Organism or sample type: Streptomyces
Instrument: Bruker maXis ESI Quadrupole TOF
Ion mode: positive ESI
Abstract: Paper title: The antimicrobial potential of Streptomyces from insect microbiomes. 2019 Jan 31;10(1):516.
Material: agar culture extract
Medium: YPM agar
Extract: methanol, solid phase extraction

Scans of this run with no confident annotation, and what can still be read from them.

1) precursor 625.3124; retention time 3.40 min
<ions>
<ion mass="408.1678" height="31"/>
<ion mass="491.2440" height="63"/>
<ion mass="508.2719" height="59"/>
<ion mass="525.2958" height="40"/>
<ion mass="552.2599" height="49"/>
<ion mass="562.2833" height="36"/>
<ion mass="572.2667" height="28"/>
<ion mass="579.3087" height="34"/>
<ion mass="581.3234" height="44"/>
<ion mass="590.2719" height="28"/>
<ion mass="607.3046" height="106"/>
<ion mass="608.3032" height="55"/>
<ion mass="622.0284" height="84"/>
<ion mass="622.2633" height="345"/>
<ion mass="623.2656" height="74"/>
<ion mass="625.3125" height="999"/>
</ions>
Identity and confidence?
Mass differences fit H2O to 607.3046, CO2 to 581.3234.

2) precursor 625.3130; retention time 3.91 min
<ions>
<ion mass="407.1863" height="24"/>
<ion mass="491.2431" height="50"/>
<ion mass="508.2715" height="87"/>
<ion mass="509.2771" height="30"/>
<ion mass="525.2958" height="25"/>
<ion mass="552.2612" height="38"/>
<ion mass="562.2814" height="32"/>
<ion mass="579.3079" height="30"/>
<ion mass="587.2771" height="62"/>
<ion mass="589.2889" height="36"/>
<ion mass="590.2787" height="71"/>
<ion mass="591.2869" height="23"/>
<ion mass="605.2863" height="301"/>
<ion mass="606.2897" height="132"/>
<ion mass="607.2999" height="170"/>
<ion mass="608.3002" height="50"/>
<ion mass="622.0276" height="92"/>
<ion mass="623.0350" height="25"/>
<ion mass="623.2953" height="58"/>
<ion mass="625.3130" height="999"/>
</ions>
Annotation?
Mass differences fit H2O + NH3 to 590.2787. Formula candidates: C35H43F2N2O6+ 0.83; C34H45N2O9+ 0.13. If right, neutral C35H42F2N2O6, [M+H]+. If C35H43F2N2O6+: fragments: 607.2999 C35H41F2N2O5+, 591.2869 C34H40FN2O6+, 589.2889 C35H39F2N2O4+, 579.3079 C34H41F2N2O4+, 562.2814 C34H38F2NO4+, 552.2612 C32H36F2NO5+.

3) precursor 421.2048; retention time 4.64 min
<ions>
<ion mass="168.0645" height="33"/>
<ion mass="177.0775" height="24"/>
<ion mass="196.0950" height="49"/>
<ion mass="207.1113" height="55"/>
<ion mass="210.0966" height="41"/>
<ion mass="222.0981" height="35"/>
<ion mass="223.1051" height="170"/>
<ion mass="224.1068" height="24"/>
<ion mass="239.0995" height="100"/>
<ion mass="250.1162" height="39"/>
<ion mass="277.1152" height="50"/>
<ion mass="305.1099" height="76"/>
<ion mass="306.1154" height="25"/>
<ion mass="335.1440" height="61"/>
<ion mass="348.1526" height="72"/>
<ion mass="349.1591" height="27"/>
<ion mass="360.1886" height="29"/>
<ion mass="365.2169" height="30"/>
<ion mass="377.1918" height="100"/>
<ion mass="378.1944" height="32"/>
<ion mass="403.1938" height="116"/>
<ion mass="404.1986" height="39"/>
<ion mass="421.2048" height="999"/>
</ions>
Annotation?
Mass differences fit H2O to 403.1938. Formula candidates: C18H30N4NaO6+ 0.15.

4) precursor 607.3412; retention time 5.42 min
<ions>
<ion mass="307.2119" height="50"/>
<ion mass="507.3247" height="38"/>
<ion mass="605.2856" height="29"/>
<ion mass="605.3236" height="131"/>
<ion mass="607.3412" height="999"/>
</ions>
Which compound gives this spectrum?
Ion C27H48N6NaO8+, likely [M+Na]+ of C27H48N6O8; structure open.

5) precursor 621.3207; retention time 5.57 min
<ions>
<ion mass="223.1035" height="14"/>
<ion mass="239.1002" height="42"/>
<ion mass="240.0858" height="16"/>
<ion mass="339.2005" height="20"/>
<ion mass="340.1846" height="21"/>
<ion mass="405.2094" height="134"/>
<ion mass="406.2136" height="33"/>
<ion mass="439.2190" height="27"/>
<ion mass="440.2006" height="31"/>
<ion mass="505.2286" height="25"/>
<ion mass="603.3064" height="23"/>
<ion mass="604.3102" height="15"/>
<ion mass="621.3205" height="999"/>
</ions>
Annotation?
Ion C27H46N6NaO9+, likely [M+Na]+ of C27H46N6O9; structure open. A better scan would help confirm this. Confidence 0.73.
Annotated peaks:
603.3064 C27H44N6NaO8+ (H2O lost)
621.3205 precursor
Possible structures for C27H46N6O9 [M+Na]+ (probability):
O=C1C=CC(=O)N(O)CCCCCNC(=O)CCC(=O)N(O)CCCCCNC(=O)CCC(=O)N(O)CCCCCN1 (in silico), p=0.11
something else, p=0.89

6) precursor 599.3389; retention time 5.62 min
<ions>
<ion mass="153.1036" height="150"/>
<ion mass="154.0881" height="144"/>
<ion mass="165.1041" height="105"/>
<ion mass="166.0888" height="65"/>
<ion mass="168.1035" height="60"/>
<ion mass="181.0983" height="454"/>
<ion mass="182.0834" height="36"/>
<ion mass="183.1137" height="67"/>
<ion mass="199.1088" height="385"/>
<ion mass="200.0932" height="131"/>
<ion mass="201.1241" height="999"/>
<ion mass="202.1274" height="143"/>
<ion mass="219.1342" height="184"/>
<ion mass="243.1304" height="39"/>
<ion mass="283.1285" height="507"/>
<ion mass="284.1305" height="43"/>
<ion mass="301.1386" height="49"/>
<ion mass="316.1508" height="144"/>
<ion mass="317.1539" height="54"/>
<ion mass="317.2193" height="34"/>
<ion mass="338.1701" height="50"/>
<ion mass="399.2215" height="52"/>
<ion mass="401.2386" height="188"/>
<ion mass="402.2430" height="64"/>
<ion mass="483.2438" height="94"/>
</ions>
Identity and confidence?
Ion C27H47N6O9+, likely [M+H]+ of C27H46N6O9; structure open. Confidence 0.88.
Annotated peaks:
153.1036 C8H13N2O+
154.0881 C8H12NO2+
165.1041 C9H13N2O+
168.1035 C9H14NO2+
181.0983 C9H13N2O2+
183.1137 C9H15N2O2+
199.1088 C9H15N2O3+
201.1241 C9H17N2O3+
483.2438 C22H35N4O8+ (C5H12N2O lost)
Possible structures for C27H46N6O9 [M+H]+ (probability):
O=C1CCC(=O)N(O)CCCCCNC(=O)CCC(=O)N(O)CCCCCNC(=O)CCC(=O)N(O)CCCC=CN1 (in silico), p=0.15
something else, p=0.85

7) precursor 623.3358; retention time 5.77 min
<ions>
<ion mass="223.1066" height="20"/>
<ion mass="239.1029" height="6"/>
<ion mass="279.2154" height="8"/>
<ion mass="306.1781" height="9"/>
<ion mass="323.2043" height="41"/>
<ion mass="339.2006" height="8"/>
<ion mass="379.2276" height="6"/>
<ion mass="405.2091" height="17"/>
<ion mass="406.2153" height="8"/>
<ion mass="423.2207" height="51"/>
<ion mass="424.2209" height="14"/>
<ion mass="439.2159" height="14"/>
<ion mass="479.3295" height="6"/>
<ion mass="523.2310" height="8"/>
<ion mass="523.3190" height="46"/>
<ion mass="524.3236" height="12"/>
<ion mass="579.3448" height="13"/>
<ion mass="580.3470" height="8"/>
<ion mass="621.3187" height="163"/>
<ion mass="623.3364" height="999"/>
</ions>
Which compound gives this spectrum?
Ion C27H48N6NaO9+, likely [M+Na]+ of C27H48N6O9; structure open. Class: Macrolactams. Confidence 0.96.
Annotated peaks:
579.3448 C26H48N6NaO7+ (CO2 lost)
623.3364 precursor
Possible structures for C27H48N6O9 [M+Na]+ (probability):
deferrioxamine E, O=C1CCC(O)=NCCCCCN(O)C(=O)CCC(O)=NCCCCCN(O)C(=O)CCC(O)=NCCCCCN1O, p=0.30
something else, p=0.70

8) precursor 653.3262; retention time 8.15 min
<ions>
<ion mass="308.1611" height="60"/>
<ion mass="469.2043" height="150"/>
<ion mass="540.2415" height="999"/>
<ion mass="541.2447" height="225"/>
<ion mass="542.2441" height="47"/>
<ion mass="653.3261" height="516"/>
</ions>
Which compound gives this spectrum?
Best ion formula, uncertain: C31H46N6NaO8+. Another ion of the same compound would help confirm this. Confidence 0.73.

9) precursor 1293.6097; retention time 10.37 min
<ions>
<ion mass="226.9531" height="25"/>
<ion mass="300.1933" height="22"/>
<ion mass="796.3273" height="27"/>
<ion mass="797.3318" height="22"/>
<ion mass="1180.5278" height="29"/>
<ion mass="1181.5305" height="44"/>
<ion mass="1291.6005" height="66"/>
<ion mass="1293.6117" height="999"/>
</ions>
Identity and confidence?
Best ion formula, uncertain: C62H86N12NaO17+. Confidence 0.85.

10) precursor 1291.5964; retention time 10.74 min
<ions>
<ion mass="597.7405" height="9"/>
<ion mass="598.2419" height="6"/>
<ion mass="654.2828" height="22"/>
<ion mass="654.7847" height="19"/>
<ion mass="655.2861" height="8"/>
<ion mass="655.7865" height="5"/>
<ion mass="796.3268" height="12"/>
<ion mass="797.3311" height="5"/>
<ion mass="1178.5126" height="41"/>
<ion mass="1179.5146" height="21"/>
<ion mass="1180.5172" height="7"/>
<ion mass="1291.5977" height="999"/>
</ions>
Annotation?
Tentatively actinomycin X2, Cc1c2oc3c(C)ccc(C(=O)NC4C(=O)NC(C(C)C)C(=O)N5CC(=O)CC5C(=O)N(C)CC(=O)N(C)C(C(C)C)C(=O)OC4C)c3nc-2c(C(=O)NC2C(=O)NC(C(C)C)C(=O)N3CCCC3C(=O)N(C)CC(=O)N(C)C(C(C)C)C(=O)OC2C)c(N)c1=O or a related isomer (C62H84N12O17, [M+Na]+). Class: Peptidomimetics. Another ion of the same compound would help confirm this. Confidence 0.51.

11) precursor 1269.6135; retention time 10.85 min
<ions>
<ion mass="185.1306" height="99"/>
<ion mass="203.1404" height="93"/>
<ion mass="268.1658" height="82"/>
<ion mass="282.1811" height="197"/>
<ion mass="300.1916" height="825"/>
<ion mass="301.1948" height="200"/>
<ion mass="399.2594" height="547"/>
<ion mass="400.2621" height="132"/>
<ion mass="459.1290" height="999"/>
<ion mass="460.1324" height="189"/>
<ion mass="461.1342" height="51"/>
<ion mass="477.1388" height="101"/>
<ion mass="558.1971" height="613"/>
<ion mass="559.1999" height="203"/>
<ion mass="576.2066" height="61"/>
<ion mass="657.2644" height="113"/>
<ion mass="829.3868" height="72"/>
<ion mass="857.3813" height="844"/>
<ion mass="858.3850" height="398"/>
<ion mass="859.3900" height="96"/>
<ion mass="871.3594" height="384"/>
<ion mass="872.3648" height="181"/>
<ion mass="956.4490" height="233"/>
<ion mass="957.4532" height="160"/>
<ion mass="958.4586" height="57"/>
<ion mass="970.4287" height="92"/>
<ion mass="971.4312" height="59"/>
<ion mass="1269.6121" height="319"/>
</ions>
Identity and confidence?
Tentatively actinomycin X2, Cc1c2oc3c(C)ccc(C(=O)NC4C(=O)NC(C(C)C)C(=O)N5CC(=O)CC5C(=O)N(C)CC(=O)N(C)C(C(C)C)C(=O)OC4C)c3nc-2c(C(=O)NC2C(=O)NC(C(C)C)C(=O)N3CCCC3C(=O)N(C)CC(=O)N(C)C(C(C)C)C(=O)OC2C)c(N)c1=O or a related isomer (C62H84N12O17, [M+H]+). Class: Peptidomimetics. Confidence 0.52.
Annotated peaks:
185.1306 C9H17N2O2+
203.1404 C9H19N2O3+
1269.6121 precursor
Possible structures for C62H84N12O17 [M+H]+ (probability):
Actinomycin X2, Cc1c2oc3c(C)ccc(C(=O)NC4C(=O)NC(C(C)C)C(=O)N5CCCC5C(=O)N(C)CC(=O)N(C)C(C(C)C)C(=O)OC4C)c3nc-2c(C(=O)NC2C(=O)NC(C(C)C)C(=O)N3CC(=O)CC3C(=O)N(C)CC(=O)N(C)C(C(C)C)C(=O)OC2C)c(N)c1=O, p=0.23
RSP 01, Cc1c2oc3c(C)ccc(C(=O)NC4C(=O)NC(C(C)C)C(=O)N5CCCC5C(=O)N(C)CC(=O)N(C)C(C(C)C)C(=O)OC4C)c3nc-2c(C(=O)NC2C(=O)NC(C(C)C)C(=O)N3C(=O)CCC3C(=O)N(C)CC(=O)N(C)C(C(C)C)C(=O)OC2C)c(N)c1=O, p=0.04
something else, p=0.73

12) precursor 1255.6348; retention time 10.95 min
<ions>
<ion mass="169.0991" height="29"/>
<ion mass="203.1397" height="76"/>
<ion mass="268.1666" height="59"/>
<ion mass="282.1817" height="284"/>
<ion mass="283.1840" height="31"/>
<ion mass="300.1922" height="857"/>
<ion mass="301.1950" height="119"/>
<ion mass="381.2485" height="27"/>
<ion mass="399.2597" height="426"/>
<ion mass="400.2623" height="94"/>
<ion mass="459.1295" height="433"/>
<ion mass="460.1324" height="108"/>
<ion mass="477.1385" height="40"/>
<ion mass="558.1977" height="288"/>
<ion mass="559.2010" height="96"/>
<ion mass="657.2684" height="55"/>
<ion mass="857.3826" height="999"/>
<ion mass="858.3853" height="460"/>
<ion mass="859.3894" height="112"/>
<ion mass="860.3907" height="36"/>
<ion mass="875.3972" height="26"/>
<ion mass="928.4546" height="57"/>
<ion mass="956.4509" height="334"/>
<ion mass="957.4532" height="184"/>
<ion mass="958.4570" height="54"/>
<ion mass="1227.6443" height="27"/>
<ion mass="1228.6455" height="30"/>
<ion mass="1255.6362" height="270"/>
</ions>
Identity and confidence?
Tentatively Actinomycin D, Cc1c2oc3c(C)ccc(C(=O)NC4C(=O)NC(C(C)C)C(=O)N5CCCC5C(=O)N(C)CC(=O)N(C)C(C(C)C)C(=O)OC4C)c3nc-2c(C(=O)NC2C(=O)NC(C(C)C)C(=O)N3CCCC3C(=O)N(C)CC(=O)N(C)C(C(C)C)C(=O)OC2C)c(N)c1=O or a related isomer (C62H86N12O16, [M+H]+). Class: Peptidomimetics. Confidence 0.67.
Annotated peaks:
203.1397 C9H19N2O3+
1255.6362 precursor
Possible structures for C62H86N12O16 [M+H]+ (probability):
Actinomycin D, Cc1c2oc3c(C)ccc(C(=O)NC4C(=O)NC(C(C)C)C(=O)N5CCCC5C(=O)N(C)CC(=O)N(C)C(C(C)C)C(=O)OC4C)c3nc-2c(C(=O)NC2C(=O)NC(C(C)C)C(=O)N3CCCC3C(=O)N(C)CC(=O)N(C)C(C(C)C)C(=O)OC2C)c(N)c1=O, p=0.67
Cc1c2oc3c(C)ccc(C(N)=O)c3nc-2c(C(=O)N(C2C(=O)NC(C(C)C)C(=O)N3CCCC3C(=O)N(C)CC(=O)N(C)C(C(C)C)C(=O)OC2C)C2C(=O)NC(C(C)C)C(=O)N3CCCC3C(=O)N(C)CC(=O)N(C)C(C(C)C)C(=O)OC2C)c(N)c1=O, p=0.10
Cc1c2nc3c(C)ccc(C(=O)NC4C(=O)NC(C(C)C)C(=O)N5CCCC5C(=O)N(C)CC(=O)N(C)C(C(C)C)C(=O)OC4C)c3oc-2c(C(=O)NC2C(=O)NC(C(C)C)C(=O)N3CCCC3C(=O)N(C)CC(=O)N(C)C(C(C)C)C(=O)OC2C)c(=O)c1N, p=0.07
Actinomycin D-CD, CCC(C)C1NC(=O)C(NC(=O)c2cccc3oc4c(C)c(=O)c(N)c(C(=O)NC5C(=O)NC(C(C)C)C(=O)N6CCCC6C(=O)N(C)CC(=O)N(C)C(C(C)C)C(=O)OC5C)c-4nc23)C(C)OC(=O)C(C(C)C)N(C)C(=O)CN(C)C(=O)C2CCCN2C1=O, p=0.04
Cc1c2oc3c(C)ccc(C(=O)OC(C)C4NC(=O)C(C(C)C)N(C)C(=O)CN(C)C(=O)C5CCCN5C(=O)C(C(C)C)NC4=O)c3nc-2c(C(=O)OC(C)C2NC(=O)C(C(C)C)N(C)C(=O)CN(C)C(=O)C3CCCN3C(=O)C(C(C)C)NC2=O)c(N)c1=O, p=0.04
something else, p=0.08

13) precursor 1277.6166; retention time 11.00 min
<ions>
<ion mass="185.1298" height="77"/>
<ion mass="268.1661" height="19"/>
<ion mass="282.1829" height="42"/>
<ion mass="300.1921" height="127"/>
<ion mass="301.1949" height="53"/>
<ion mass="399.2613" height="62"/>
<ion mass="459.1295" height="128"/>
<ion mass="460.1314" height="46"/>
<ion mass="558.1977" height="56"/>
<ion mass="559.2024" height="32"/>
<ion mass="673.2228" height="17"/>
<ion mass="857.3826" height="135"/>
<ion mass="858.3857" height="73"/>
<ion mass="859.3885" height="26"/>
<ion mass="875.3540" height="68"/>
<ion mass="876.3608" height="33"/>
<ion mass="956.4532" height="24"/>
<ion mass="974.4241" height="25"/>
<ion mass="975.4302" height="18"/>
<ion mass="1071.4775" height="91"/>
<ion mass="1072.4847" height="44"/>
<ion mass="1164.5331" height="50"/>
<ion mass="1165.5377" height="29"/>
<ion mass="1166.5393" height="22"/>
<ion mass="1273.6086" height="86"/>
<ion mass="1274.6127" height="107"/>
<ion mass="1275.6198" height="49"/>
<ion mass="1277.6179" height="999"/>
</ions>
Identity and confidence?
Likely Actinomycin D-CD, CCC(C)C1NC(=O)C(NC(=O)c2cccc3oc4c(C)c(=O)c(N)c(C(=O)NC5C(=O)NC(C(C)C)C(=O)N6CCCC6C(=O)N(C)CC(=O)N(C)C(C(C)C)C(=O)OC5C)c-4nc23)C(C)OC(=O)C(C(C)C)N(C)C(=O)CN(C)C(=O)C2CCCN2C1=O or a close isomer (C62H86N12O16, [M+Na]+). Confidence 0.75.

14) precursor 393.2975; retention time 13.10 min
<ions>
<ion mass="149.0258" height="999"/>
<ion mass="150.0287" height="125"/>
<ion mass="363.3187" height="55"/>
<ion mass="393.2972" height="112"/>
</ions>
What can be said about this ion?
Best ion formula, uncertain: C22H42NaO4+. A better scan would help confirm this. Much of the strong signal is not assigned to this ion.
